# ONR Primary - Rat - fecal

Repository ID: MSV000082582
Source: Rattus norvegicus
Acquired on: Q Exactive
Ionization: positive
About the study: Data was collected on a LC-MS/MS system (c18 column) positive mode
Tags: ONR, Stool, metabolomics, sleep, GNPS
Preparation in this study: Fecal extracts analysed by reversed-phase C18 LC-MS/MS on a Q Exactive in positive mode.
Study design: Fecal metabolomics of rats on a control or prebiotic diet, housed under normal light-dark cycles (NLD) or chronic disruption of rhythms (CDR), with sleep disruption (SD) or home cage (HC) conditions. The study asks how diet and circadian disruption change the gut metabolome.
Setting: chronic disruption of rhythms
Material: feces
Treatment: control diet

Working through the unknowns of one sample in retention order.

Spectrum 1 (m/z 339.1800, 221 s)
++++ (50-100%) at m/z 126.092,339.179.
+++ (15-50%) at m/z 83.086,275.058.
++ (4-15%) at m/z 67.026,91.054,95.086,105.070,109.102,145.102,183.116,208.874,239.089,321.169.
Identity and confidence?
Ion formula probably C18H27O6+. Another ion of the same compound would help confirm this.

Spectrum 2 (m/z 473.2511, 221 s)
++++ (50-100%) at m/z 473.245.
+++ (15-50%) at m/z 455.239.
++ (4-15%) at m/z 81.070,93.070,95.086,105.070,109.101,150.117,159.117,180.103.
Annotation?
Low-mass fragments fit 159.117 C12H15+, 109.101 C8H13+, 105.070 C8H9+, 95.086 C7H11+, 93.070 C7H9+, 81.070 C6H9+. Candidate ion formulas, none certain: C22H37N2O9+ (score 0.25, explains 91%). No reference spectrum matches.

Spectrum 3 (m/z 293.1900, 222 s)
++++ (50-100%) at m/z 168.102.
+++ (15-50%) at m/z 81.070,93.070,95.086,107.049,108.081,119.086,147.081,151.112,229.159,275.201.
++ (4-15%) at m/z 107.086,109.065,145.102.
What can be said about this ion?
Low-mass fragments fit 145.102 C11H13+, 119.086 C9H11+, 109.065 C7H9O+, 107.086 C8H11+, 107.049 C7H7O+, 95.086 C7H11+, 93.070 C7H9+, 81.070 C6H9+. No confident formula. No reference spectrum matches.
